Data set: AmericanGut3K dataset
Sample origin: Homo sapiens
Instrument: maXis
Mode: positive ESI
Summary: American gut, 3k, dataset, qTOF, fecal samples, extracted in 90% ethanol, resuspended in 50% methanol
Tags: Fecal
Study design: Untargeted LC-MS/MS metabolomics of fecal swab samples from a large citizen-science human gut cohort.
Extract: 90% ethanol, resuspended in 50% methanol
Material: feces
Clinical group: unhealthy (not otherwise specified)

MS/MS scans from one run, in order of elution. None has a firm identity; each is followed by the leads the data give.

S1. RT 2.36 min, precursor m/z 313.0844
• 130.0470(50)
• 140.0143(404)
• 149.0040(56)
• 166.0306(534)
• 182.0251(157)
• 184.0393(63) "C11H6NO2+"
• 208.0406(999)
• 209.0439(64)
• 225.0699(249) "C10H13N2O2S+"
• 271.0746(562) "C11H15N2O4S+"
• 272.0737(71)
• 295.0784(170)
• 297.1544(51)
• 313.0848(457) "C13H17N2O5S+ (precursor)"
Best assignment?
[M+H]+ of C13H16N2O5S, probably Acetaminophen mercapturate, CC(=O)Nc1ccc(O)c(SCC(NC(C)=O)C(=O)O)c1. Estimated probability 0.73.
Chance of each structure for C13H16N2O5S [M+H]+: 0.73 Acetaminophen mercapturate, CC(=O)Nc1ccc(O)c(SCC(NC(C)=O)C(=O)O)c1; 0.27 other

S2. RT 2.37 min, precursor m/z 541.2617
• 145.0587(95)
• 169.1335(392) "C9H17N2O+"
• 173.0867(170)
• 197.1296(163)
• 224.1017(152) "C10H14N3O3+"
• 270.1015(106) "C18H12N3+"
• 272.1543(126) "C7H22N5O6+"
• 282.1276(129)
• 284.1185(101)
• 324.0830(95) "C13H14N3O7+"
• 341.1776(359) "C10H25N6O7+"
• 369.1733(398) "C11H25N6O8+"
• 452.1893(106)
• 541.2609(999) "C23H37N6O9+ (precursor)"
Identity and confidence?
Ion C23H37N6O9+, likely [M+H]+ of C23H36N6O9; structure open. This scan alone may not settle the call. Estimated probability 0.91.

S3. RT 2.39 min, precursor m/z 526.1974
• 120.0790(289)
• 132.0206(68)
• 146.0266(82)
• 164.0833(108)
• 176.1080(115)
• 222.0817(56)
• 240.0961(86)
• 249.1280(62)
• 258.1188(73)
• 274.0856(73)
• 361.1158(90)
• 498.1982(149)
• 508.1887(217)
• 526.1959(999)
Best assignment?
No confident formula. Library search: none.

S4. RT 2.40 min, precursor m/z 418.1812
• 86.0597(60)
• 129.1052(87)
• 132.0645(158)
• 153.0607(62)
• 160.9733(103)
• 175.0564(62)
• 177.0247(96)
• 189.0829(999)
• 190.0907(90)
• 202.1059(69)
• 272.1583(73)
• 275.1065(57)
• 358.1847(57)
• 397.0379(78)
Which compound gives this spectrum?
Fragments with one fitting formula: 132.0645 C5H10NO3+, 86.0597 C4H8NO+. No confident formula. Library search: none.

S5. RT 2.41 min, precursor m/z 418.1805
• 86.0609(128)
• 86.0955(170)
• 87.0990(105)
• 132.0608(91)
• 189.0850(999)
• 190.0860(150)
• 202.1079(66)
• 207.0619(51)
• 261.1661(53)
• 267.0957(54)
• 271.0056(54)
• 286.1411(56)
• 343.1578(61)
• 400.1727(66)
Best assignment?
Fragments with one fitting formula: 86.0955 C5H12N+, 86.0609 C4H8NO+. No confident formula. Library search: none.

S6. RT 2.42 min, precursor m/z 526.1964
• 120.0794(192)
• 176.1076(58) "C11H14NO+"
• 221.1267(61) "C12H17N2O2+"
• 240.0980(129) "C10H14N3O4+"
• 278.0792(87) "C17H12NO3+"
• 361.1226(68) "C26H17O2+"
• 379.1214(82) "C28H15N2+"
• 480.1911(72) "C29H26N3O4+"
• 482.1738(48)
• 490.1666(55)
• 498.2032(129) "C29H28N3O5+"
• 508.1849(321) "C30H26N3O5+"
• 509.1841(72)
• 526.1965(999) "C30H28N3O6+ (precursor)"
Identity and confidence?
Best ion formula, uncertain: C30H28N3O6+. Estimated probability 0.59.

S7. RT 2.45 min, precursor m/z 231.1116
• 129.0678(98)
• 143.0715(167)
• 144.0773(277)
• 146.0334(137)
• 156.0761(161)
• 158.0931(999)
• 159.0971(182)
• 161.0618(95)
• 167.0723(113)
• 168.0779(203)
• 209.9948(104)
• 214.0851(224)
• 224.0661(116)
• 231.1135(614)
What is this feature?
Best ion formula, uncertain: C13H15N2O2+. Some main peaks are unassigned, so the spectrum may be mixed.

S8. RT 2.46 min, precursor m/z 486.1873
• 185.0825(78) "C12H11NO+•"
• 186.0901(288) "C12H12NO+"
• 200.1062(215) "C13H14NO+"
• 201.1076(58)
• 222.0887(67) "C12H14O4+•"
• 227.1396(146) "C11H19N2O3+"
• 228.0986(129)
• 261.0579(67)
• 309.1457(64) "C15H21N2O5+"
• 310.1562(486)
• 311.1541(122) "C22H19N2+"
• 362.1181(84)
• 421.2136(64)
• 486.1867(999) "C24H28N3O8+ (precursor)"
What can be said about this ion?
Best ion formula, uncertain: C24H28N3O8+. Estimated probability 0.58.
Chance of each structure for C24H27N3O8 [M+H]+: 0.33 Cc1nccn1CC1CCc2c(c3cccc(OC4OC(C(=O)O)C(O)C(O)C4O)c3n2C)C1=O; 0.03 Cc1nccn1CC1CCc2c(c3ccc(OC4OC(C(=O)O)C(O)C(O)C4O)cc3n2C)C1=O (in silico); 0.64 other

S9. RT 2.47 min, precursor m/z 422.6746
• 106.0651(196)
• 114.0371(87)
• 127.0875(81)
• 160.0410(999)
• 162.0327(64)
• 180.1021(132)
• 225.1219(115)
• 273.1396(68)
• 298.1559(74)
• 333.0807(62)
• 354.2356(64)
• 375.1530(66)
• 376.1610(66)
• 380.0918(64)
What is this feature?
Fragments with one fitting formula: 106.0651 C7H8N+. No confident formula. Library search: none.

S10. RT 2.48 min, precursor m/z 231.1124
• 118.0054(71)
• 130.0506(71)
• 143.0726(208) "C10H9N+•"
• 144.0798(129) "C10H10N+"
• 146.0628(112)
• 154.0606(127)
• 156.0734(129)
• 158.0953(752) "C11H12N+"
• 159.0957(139)
• 168.0823(141)
• 188.0712(218) "C11H10NO2+"
• 214.0874(384)
• 215.0854(91)
• 231.1117(999) "C13H15N2O2+ (precursor)"
Identity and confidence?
[M+H]+ of C13H14N2O2; best candidate, uncertain: Tetrahydroharman-3-carboxylic acid, CC1NC(C(=O)O)Cc2c1[nH]c1ccccc21. This scan alone may not settle the call. Estimated probability 0.70.
Chance of each structure for C13H14N2O2 [M+H]+: 0.70 Tetrahydroharman-3-carboxylic acid, CC1NC(C(=O)O)Cc2c1[nH]c1ccccc21; 0.30 other

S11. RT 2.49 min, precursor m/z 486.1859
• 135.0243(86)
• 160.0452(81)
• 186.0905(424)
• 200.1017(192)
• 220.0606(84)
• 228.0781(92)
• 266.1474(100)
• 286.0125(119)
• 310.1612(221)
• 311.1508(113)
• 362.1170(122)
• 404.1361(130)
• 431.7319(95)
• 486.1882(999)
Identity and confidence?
Best ion formula, uncertain: C24H28N3O8+. This scan alone may not settle the call.

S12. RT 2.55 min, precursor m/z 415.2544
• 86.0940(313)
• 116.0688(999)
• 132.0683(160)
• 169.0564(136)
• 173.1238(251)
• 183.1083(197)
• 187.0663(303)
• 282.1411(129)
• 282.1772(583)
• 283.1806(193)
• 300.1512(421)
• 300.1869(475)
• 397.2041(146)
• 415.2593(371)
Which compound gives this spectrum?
Best ion formula, uncertain: C18H39O10+. This scan alone may not settle the call. Some main peaks are unassigned, so the spectrum may be mixed.

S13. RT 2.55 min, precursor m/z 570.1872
• 106.0647(407) "C7H8N+"
• 115.0853(300)
• 133.0956(306)
• 151.0853(171)
• 174.0576(175) "C7H12NO2S+"
• 175.0833(170)
• 264.1319(171)
• 292.1291(255) "C14H18N3O4+"
• 307.1073(209)
• 324.1360(999) "C15H22N3O3S+"
• 325.1402(193)
• 454.2071(172)
• 482.2038(398)
• 570.1818(347) "C23H32N5O10S+ (precursor)"
Best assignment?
Best ion formula, uncertain: C23H32N5O10S+. Estimated probability 0.63.

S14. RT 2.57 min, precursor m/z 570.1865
• 106.0639(410) "C7H8N+"
• 115.0850(217)
• 174.0595(175)
• 175.0843(150)
• 264.1338(153) "C13H18N3O3+"
• 292.1278(538) "C14H18N3O4+"
• 307.1103(238)
• 324.1372(999) "C15H22N3O3S+"
• 325.1370(282)
• 336.1175(218)
• 454.2085(235)
• 482.2067(718) "C21H32N5O6S+"
• 526.1936(167) "C22H32N5O8S+"
• 570.1860(392) "C23H32N5O10S+ (precursor)"
Annotation?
Best ion formula, uncertain: C23H32N5O10S+. Estimated probability 0.63.

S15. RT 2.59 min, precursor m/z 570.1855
• 106.0633(555)
• 115.0855(455) "C5H11N2O+"
• 131.0800(189)
• 133.0948(203)
• 174.0550(236) "C10H8NO2+"
• 175.0818(211) "C5H11N4O3+"
• 292.1326(434)
• 307.1117(304)
• 324.1358(999) "C15H22N3O3S+"
• 325.1423(241)
• 368.1242(250)
• 482.2073(495) "C21H32N5O6S+"
• 483.2048(232) "C21H31N4O9+"
• 570.1859(362) "C23H32N5O10S+ (precursor)"
What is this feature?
Best ion formula, uncertain: C23H32N5O10S+. Estimated probability 0.63.

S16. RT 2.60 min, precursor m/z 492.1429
• 135.0557(53) "C7H7N2O+"
• 136.0749(29) "C8H10NO+"
• 150.0895(95)
• 151.0961(87) "C6H15O4+"
• 168.1009(27) "C9H14NO2+"
• 182.0604(276)
• 184.0566(31) "C3H10N3O6+"
• 282.1194(28) "C10H20NO8+"
• 283.1306(63)
• 284.1328(35)
• 316.1099(667) "C16H18N3O2S+"
• 317.1150(141)
• 318.1093(28)
• 492.1441(999) "C22H26N3O8S+ (precursor)"
What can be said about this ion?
Best ion formula, uncertain: C22H26N3O8S+. Estimated probability 0.70.
Chance of each structure for C22H25N3O8S [M+H]+: 0.17 COc1c(C)cnc(CSc2nc3ccc(OC4OC(C(=O)O)C(O)C(O)C4O)cc3[nH]2)c1C (in silico); 0.83 other

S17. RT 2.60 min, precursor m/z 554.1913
• 99.0903(245)
• 106.0636(383)
• 117.1014(424) "C5H13N2O+"
• 143.0809(199) "C6H11N2O2+"
• 171.0790(179)
• 248.1405(342) "C15H20O3+•"
• 276.1324(383) "C14H18N3O3+"
• 277.1345(193)
• 307.1095(229) "C15H19N2O3S+"
• 320.1212(274)
• 324.1320(999)
• 466.2092(320)
• 467.2116(181) "C21H31N4O8+"
• 492.1945(208) "C23H30N3O9+"
Which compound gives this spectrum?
Ion C23H32N5O9S+, likely [M+H]+ of C23H31N5O9S; structure open. Class: Carboxylic acids and derivatives. Estimated probability 0.77.
Chance of each structure for C23H31N5O9S [M+H]+: 0.28 CCN(CCNC(=O)NC(C(=O)NC(C(=O)O)C1NC(C(=O)O)C(C)(C)S1)c1ccccc1)C(=O)C(=O)O; 0.72 other

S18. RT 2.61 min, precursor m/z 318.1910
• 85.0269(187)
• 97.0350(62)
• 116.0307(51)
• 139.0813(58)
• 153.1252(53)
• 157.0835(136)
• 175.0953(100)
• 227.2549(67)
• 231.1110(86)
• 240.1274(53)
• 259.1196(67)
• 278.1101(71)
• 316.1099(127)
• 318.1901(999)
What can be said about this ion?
Best ion formula, uncertain: C15H28NO6+. This scan alone may not settle the call.

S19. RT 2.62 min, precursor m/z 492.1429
• 120.0800(27) "C8H10N+"
• 135.0549(56) "C7H7N2O+"
• 150.0909(152) "C9H12NO+"
• 151.0957(50)
• 166.0303(30)
• 182.0608(480)
• 183.0632(38)
• 282.1249(23)
• 283.1323(82)
• 316.1134(355)
• 317.1190(93)
• 319.1056(25) "C19H15N2O3+"
• 421.8679(23)
• 492.1438(999) "C22H26N3O8S+ (precursor)"
Best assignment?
Best ion formula, uncertain: C22H26N3O8S+. Estimated probability 0.70.
Chance of each structure for C22H25N3O8S [M+H]+: 0.17 COc1c(C)cnc(CSc2nc3ccc(OC4OC(C(=O)O)C(O)C(O)C4O)cc3[nH]2)c1C (in silico); 0.83 other

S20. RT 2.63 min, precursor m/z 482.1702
• 106.0638(143)
• 174.0576(249) "C7H12NO2S+"
• 175.0859(112) "C10H11N2O+"
• 189.0682(71) "C7H13N2O2S+"
• 191.0827(163)
• 220.1076(109) "C11H14N3O2+"
• 248.1013(130) "C12H14N3O3+"
• 307.1095(141) "C15H19N2O3S+"
• 324.1363(895) "C15H22N3O3S+"
• 325.1395(184)
• 350.1173(193) "C16H20N3O4S+"
• 410.1875(60)
• 438.1792(189) "C19H28N5O5S+"
• 482.1698(999) "C20H28N5O7S+ (precursor)"
What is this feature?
Ion C20H28N5O7S+, likely [M+H]+ of C20H27N5O7S; structure open. Estimated probability 0.79.

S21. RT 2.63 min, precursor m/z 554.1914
• 99.0904(285) "C5H11N2+"
• 106.0635(434)
• 117.1011(135) "C5H13N2O+"
• 160.0441(169)
• 183.1462(146)
• 248.1399(204)
• 276.1353(178)
• 307.1099(173) "C15H19N2O3S+"
• 320.1207(119)
• 324.1364(999) "C15H22N3O3S+"
• 325.1388(195)
• 350.1123(127) "C11H20N5O6S+"
• 438.2167(161) "C20H32N5O4S+"
• 466.2104(236) "C21H32N5O5S+"
What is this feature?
Ion C23H32N5O9S+, likely [M+H]+ of C23H31N5O9S; structure open. Estimated probability 0.79.
Chance of each structure for C23H31N5O9S [M+H]+: 0.28 CCN(CCNC(=O)NC(C(=O)NC(C(=O)O)C1NC(C(=O)O)C(C)(C)S1)c1ccccc1)C(=O)C(=O)O; 0.72 other

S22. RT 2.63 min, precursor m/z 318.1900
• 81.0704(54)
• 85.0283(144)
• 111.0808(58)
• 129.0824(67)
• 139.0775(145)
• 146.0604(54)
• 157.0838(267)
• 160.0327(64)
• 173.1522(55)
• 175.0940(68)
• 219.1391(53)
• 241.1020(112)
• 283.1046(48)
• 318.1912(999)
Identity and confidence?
Ion C15H28NO6+, likely [M+H]+ of C15H27NO6; structure open.

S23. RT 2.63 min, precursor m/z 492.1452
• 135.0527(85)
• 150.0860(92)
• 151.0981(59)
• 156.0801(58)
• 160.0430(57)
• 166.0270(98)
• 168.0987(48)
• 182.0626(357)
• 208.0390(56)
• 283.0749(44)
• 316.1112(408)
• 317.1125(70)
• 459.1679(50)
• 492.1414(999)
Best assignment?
Neutral losses: C6H8O6 to 316.1112. Fragments with one fitting formula: 156.0801 C11H10N+. No confident formula. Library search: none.

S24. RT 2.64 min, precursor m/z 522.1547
• 106.0634(795)
• 128.0516(278) "C6H10NS+"
• 160.0419(240) "C6H10NO2S+"
• 174.0577(374) "C7H12NO2S+"
• 175.0854(266) "C10H11N2O+"
• 182.0624(212) "C9H12NOS+"
• 264.0981(198) "C12H14N3O4+"
• 307.1109(350) "C15H19N2O3S+"
• 324.1376(999)
• 333.0896(348) "C16H17N2O4S+"
• 346.1221(499) "C17H20N3O3S+"
• 350.1175(272)
• 482.1692(428)
• 522.1534(498) "C23H28N3O9S+ (precursor)"
What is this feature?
Best ion formula, uncertain: C23H28N3O9S+. This scan alone may not settle the call. Estimated probability 0.59.

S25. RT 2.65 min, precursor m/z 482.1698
• 106.0642(300) "C7H8N+"
• 128.0513(134)
• 147.0894(84)
• 174.0572(264) "C7H12NO2S+"
• 175.0849(143) "C8H9N5+•"
• 191.0821(126) "C10H11N2O2+"
• 220.1064(98) "C11H14N3O2+"
• 248.1010(115) "C12H14N3O3+"
• 307.1102(229) "C15H19N2O3S+"
• 324.1360(999) "C15H22N3O3S+"
• 325.1403(164)
• 350.1159(190) "C16H20N3O4S+"
• 438.1819(181) "C19H28N5O5S+"
• 482.1690(766) "C20H28N5O7S+ (precursor)"
What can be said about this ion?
Ion C20H28N5O7S+, likely [M+H]+ of C20H27N5O7S; structure open. Estimated probability 0.79.

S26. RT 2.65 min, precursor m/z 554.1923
• 99.0907(313) "C5H11N2+"
• 106.0637(222)
• 117.1017(165) "C5H13N2O+"
• 160.0426(159) "C6H10NO2S+"
• 174.0568(135)
• 175.0823(163) "C5H11N4O3+"
• 248.1374(126) "C13H18N3O2+"
• 276.1347(230) "C14H18N3O3+"
• 307.1107(188) "C15H19N2O3S+"
• 324.1356(999)
• 325.1408(181)
• 350.1169(171)
• 438.2162(180) "C20H32N5O4S+"
• 466.2125(229) "C21H32N5O5S+"
Annotation?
Ion C23H32N5O9S+, likely [M+H]+ of C23H31N5O9S; structure open. Class: Carboxylic acids and derivatives. Estimated probability 0.80.
Chance of each structure for C23H31N5O9S [M+H]+: 0.28 CCN(CCNC(=O)NC(C(=O)NC(C(=O)O)C1NC(C(=O)O)C(C)(C)S1)c1ccccc1)C(=O)C(=O)O; 0.72 other

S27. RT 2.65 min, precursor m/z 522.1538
• 106.0633(623)
• 128.0517(229) "C6H10NS+"
• 160.0419(287) "C6H10NO2S+"
• 174.0571(479) "C7H12NO2S+"
• 175.0859(282) "C10H11N2O+"
• 189.0682(218) "C7H13N2O2S+"
• 191.0844(240)
• 307.1087(446)
• 324.1364(999) "C15H22N3O3S+"
• 333.0897(326) "C16H17N2O4S+"
• 346.1212(428) "C17H20N3O3S+"
• 350.1157(208) "C16H20N3O4S+"
• 482.1689(334)
• 522.1545(473) "C23H28N3O9S+ (precursor)"
Identity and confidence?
Best ion formula, uncertain: C23H28N3O9S+. This scan alone may not settle the call. Estimated probability 0.72.

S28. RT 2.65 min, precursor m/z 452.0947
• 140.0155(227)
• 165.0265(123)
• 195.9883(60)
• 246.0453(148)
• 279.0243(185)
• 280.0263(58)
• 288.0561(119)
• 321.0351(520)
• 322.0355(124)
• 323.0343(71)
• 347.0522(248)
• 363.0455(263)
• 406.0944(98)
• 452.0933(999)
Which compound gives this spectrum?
Formula candidates: C19H22N3O6S2+ (92% of fragment height). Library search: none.

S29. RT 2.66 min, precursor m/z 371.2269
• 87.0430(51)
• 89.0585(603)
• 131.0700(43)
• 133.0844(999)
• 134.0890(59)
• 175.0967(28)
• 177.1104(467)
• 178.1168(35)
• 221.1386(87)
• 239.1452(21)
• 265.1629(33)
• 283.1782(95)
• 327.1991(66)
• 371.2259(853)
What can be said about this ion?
Ion formula C16H35O9+; adduct and structure open. This scan alone may not settle the call. Some main peaks are unassigned, so the spectrum may be mixed.
